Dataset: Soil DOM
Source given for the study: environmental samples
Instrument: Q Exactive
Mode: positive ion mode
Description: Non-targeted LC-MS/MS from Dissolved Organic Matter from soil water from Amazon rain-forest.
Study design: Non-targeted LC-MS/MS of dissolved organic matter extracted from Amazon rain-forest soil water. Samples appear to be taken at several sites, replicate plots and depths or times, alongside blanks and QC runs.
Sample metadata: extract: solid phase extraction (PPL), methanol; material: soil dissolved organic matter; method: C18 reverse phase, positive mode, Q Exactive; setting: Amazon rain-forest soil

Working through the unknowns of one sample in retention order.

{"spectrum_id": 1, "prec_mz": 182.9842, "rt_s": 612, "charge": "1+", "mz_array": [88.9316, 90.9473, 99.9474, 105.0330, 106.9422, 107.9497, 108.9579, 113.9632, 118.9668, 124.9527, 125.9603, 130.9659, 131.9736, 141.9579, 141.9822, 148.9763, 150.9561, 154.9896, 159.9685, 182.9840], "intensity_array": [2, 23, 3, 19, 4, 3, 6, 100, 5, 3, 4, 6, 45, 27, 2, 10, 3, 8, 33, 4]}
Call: Likely iron adduct ion: FeC5H7N2O2+. (p = 0.91)

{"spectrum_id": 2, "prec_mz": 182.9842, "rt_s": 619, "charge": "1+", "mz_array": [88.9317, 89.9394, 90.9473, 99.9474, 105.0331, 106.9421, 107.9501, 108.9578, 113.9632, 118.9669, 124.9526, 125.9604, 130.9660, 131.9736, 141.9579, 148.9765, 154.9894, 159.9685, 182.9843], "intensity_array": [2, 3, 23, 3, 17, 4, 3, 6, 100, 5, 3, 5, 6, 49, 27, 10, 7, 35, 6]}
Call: Likely inorganic or metal-containing ion. (p = 0.80)

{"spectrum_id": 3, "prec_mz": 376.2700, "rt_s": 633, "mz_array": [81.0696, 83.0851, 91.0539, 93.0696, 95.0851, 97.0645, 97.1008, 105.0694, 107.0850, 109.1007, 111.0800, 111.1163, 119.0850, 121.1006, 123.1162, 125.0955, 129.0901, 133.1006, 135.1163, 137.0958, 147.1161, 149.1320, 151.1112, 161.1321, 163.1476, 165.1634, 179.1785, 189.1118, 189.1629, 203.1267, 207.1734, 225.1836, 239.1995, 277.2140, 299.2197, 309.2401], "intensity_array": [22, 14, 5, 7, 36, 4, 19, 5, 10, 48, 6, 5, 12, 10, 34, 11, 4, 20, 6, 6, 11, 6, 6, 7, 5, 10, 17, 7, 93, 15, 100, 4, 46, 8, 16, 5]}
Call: Small ions: 165.1634 C12H21+, 163.1476 C12H19+, 161.1321 C12H17+, 151.1112 C10H15O+, 149.1320 C11H17+, 147.1161 C11H15+, 137.0958 C9H13O+, 135.1163 C10H15+, 133.1006 C10H13+, 125.0955 C8H13O+, 123.1162 C9H15+, 121.1006 C9H13+, 119.0850 C9H11+, 111.0800 C7H11O+, 109.1007 C8H13+, 107.0850 C8H11+, 97.1008 C7H13+, 95.0851 C7H11+, 93.0696 C7H9+, 83.0851 C6H11+, 81.0696 C6H9+. Formula: undetermined. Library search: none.

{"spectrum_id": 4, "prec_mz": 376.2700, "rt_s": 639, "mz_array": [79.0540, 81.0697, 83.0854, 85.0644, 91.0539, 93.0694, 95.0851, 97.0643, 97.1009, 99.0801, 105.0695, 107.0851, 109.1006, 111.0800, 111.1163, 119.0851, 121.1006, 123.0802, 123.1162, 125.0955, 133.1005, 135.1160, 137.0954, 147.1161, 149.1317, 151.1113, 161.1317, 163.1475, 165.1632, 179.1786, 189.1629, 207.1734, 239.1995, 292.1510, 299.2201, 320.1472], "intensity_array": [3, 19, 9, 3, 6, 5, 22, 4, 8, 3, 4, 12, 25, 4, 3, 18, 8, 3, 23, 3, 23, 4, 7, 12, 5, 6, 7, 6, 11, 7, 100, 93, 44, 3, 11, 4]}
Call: Small ions: 165.1632 C12H21+, 163.1475 C12H19+, 161.1317 C12H17+, 151.1113 C10H15O+, 147.1161 C11H15+, 137.0954 C9H13O+, 133.1005 C10H13+, 123.1162 C9H15+, 121.1006 C9H13+, 119.0851 C9H11+, 109.1006 C8H13+, 107.0851 C8H11+, 97.1009 C7H13+, 95.0851 C7H11+, 93.0694 C7H9+, 91.0539 C7H7+, 83.0854 C6H11+, 81.0697 C6H9+. Formula: undetermined. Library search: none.

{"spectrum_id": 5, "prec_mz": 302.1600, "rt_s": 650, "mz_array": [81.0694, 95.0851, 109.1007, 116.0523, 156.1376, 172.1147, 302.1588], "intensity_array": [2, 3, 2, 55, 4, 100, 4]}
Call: Ranked ion formulas (unconfirmed): C15H28NOS2+ (95% of fragment height). Top candidate: [M+H]+ of C15H27NOS2. If C15H28NOS2+: assigned ions: 172.1147 C9H18NS+, 156.1376 C9H18NO+, 116.0523 C5H10NS+. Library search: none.

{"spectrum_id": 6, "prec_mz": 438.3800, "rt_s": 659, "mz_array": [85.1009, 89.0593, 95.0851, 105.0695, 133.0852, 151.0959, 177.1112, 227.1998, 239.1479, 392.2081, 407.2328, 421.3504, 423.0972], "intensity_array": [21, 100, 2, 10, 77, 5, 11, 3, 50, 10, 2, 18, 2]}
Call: Small ions: 151.0959 C6H15O4+, 133.0852 C6H13O3+, 105.0695 C8H9+, 89.0593 C4H9O2+, 85.1009 C6H13+. Formula: undetermined. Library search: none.

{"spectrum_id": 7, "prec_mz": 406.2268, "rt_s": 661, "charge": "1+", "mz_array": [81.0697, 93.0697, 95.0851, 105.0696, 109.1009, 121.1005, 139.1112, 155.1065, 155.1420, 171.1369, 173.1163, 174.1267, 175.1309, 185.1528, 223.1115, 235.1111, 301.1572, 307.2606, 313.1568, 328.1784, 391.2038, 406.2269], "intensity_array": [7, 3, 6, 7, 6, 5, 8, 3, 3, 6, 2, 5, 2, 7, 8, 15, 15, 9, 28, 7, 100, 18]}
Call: Small ions: 139.1112 C9H15O+, 109.1009 C8H13+, 105.0696 C8H9+, 95.0851 C7H11+, 81.0697 C6H9+. Formula: undetermined. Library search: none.

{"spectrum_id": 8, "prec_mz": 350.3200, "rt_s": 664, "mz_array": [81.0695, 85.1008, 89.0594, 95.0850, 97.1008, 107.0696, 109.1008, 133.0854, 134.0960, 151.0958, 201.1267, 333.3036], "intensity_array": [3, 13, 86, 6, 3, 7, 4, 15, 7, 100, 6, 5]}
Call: Small ions: 134.0960 C9H12N+, 133.0854 C6H13O3+, 107.0696 C4H11O3+, 95.0850 C7H11+, 89.0594 C4H9O2+, 85.1008 C6H13+. Formula: undetermined. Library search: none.

{"spectrum_id": 9, "prec_mz": 333.2982, "rt_s": 667, "charge": "1+", "mz_array": [83.0854, 85.1009, 89.0594, 95.0850, 107.0697, 121.1007, 133.0851, 151.0958], "intensity_array": [2, 21, 100, 3, 6, 5, 22, 40], "ann": ["", "C6H13+", "", "", "C4H11O3+", "C9H13+", "", "C6H15O4+"]}
Call: Tentatively 2-[2-(2-tridecoxyethoxy)ethoxy]ethanol, CCCCCCCCCCCCCOCCOCCOCCO or a related isomer (C19H40O4, [M+H]+). (p = 0.61).
Candidates for C19H40O4 [M+H]+, with the chance of each: 2-[2-(2-tridecoxyethoxy)ethoxy]ethanol, CCCCCCCCCCCCCOCCOCCOCCO 61% | 2-[2-[2-(11-methyldodecoxy)ethoxy]ethoxy]ethanol, CC(C)CCCCCCCCCCOCCOCCOCCO 4% | other 35%

{"spectrum_id": 10, "prec_mz": 336.3241, "rt_s": 672, "charge": "1+", "mz_array": [79.0539, 81.0696, 83.0852, 88.0212, 91.0537, 93.0692, 95.0850, 97.0641, 97.1007, 100.0753, 105.0694, 107.0849, 109.1009, 111.0799, 111.1165, 114.0910, 116.0523, 119.0847, 121.1007, 123.1162, 133.1006, 135.1164, 137.0958, 137.1319, 147.1162, 149.1321, 151.0948, 151.1473, 156.1372, 161.1320, 224.1091, 278.1889, 280.1712, 301.2868, 319.2970, 336.3239], "intensity_array": [4, 37, 21, 14, 3, 6, 34, 4, 21, 32, 10, 5, 21, 5, 4, 4, 53, 6, 12, 9, 15, 9, 3, 5, 5, 4, 3, 4, 4, 5, 27, 100, 41, 16, 26, 9], "ann": ["", "C6H9+", "C6H11+", "", "", "C7H9+", "C7H11+", "", "C7H13+", "C5H10NO+", "C8H9+", "C8H11+", "C8H13+", "C7H11O+", "C8H15+", "C6H12NO+", "", "C9H11+", "C9H13+", "C9H15+", "C10H13+", "C10H15+", "", "C10H17+", "C11H15+", "C11H17+", "", "", "", "C12H17+", "", "", "", "C22H37+ loss of H2O + NH3", "C22H39O+ loss of NH3", "C22H42NO+ precursor"]}
Call: Tentative composition C22H42NO+. A better scan would help confirm this. (p = 0.76)

{"spectrum_id": 11, "prec_mz": 565.5637, "rt_s": 675, "charge": "1+", "mz_array": [281.2936, 282.2775, 299.3039, 309.3243, 310.3084, 327.3350, 565.5662], "intensity_array": [34, 97, 18, 29, 100, 22, 11], "ann": ["C18H37N2+", "C18H36NO+", "C18H39N2O+", "C20H41N2+", "C20H40NO+", "C20H43N2O+", "C36H73N2O2+ precursor"]}
Call: Likely N-[2-(hexadecanoylamino)ethyl]octadecanamide, CCCCCCCCCCCCCCCCCC(=O)NCCNC(=O)CCCCCCCCCCCCCCC or a close isomer (C36H72N2O2, [M+H]+). Likely class: Fatty Acyls. (p = 0.73).
Candidates for C36H72N2O2 [M+H]+, with the chance of each: N-[2-(hexadecanoylamino)ethyl]octadecanamide, CCCCCCCCCCCCCCCCCC(=O)NCCNC(=O)CCCCCCCCCCCCCCC 73% | other 27%

{"spectrum_id": 12, "prec_mz": 565.5640, "rt_s": 681, "charge": "1+", "mz_array": [281.2940, 282.2775, 299.3047, 309.3245, 310.3086, 327.3355, 565.5621], "intensity_array": [28, 94, 18, 32, 100, 21, 13], "ann": ["C18H37N2+", "C18H36NO+", "C18H39N2O+", "C20H41N2+", "C20H40NO+", "C20H43N2O+", "C36H73N2O2+ precursor"]}
Call: Likely N-[2-(hexadecanoylamino)ethyl]octadecanamide, CCCCCCCCCCCCCCCCCC(=O)NCCNC(=O)CCCCCCCCCCCCCCC or a close isomer (C36H72N2O2, [M+H]+). (p = 0.73).
Candidates for C36H72N2O2 [M+H]+, with the chance of each: N-[2-(hexadecanoylamino)ethyl]octadecanamide, CCCCCCCCCCCCCCCCCC(=O)NCCNC(=O)CCCCCCCCCCCCCCC 73% | other 27%

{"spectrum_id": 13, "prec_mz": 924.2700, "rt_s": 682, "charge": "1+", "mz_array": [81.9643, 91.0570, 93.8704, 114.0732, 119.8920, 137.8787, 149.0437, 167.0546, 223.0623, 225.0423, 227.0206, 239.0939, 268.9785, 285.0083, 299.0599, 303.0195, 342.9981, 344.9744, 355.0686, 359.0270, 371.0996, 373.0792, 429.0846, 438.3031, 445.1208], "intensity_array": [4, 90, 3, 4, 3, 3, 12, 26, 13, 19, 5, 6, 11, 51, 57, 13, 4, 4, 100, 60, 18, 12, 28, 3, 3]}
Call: Likely siloxane background ion. (p = 0.95)

{"spectrum_id": 14, "prec_mz": 565.5638, "rt_s": 686, "charge": "1+", "mz_array": [281.2935, 282.2776, 299.3033, 309.3251, 310.3085, 327.3354, 565.5623], "intensity_array": [26, 100, 16, 28, 97, 21, 11], "ann": ["C18H37N2+", "C18H36NO+", "C18H39N2O+", "C20H41N2+", "C20H40NO+", "C20H43N2O+", "C36H73N2O2+ precursor"]}
Call: Likely N-[2-(hexadecanoylamino)ethyl]octadecanamide, CCCCCCCCCCCCCCCCCC(=O)NCCNC(=O)CCCCCCCCCCCCCCC or a close isomer (C36H72N2O2, [M+H]+). (p = 0.73).
Candidates for C36H72N2O2 [M+H]+, with the chance of each: N-[2-(hexadecanoylamino)ethyl]octadecanamide, CCCCCCCCCCCCCCCCCC(=O)NCCNC(=O)CCCCCCCCCCCCCCC 73% | other 27%

{"spectrum_id": 15, "prec_mz": 537.5324, "rt_s": 687, "charge": "1+", "mz_array": [281.2935, 282.2775, 299.3038, 537.5328], "intensity_array": [33, 100, 21, 7], "ann": ["C18H37N2+", "C18H36NO+", "C18H39N2O+", "C34H69N2O2+ precursor"]}
Call: Likely N-[2-(hexadecanoylamino)ethyl]hexadecanamide, CCCCCCCCCCCCCCCC(=O)NCCNC(=O)CCCCCCCCCCCCCCC or a close isomer (C34H68N2O2, [M+H]+). Likely class: Fatty Acyls. (p = 0.73).
Candidates for C34H68N2O2 [M+H]+, with the chance of each: N-[2-(hexadecanoylamino)ethyl]hexadecanamide, CCCCCCCCCCCCCCCC(=O)NCCNC(=O)CCCCCCCCCCCCCCC 73% | 2-hexyl-N-[2-(2-hexyldecanoylamino)ethyl]decanamide, CCCCCCCCC(CCCCCC)C(=O)NCCNC(=O)C(CCCCCC)CCCCCCCC 4% | other 23%
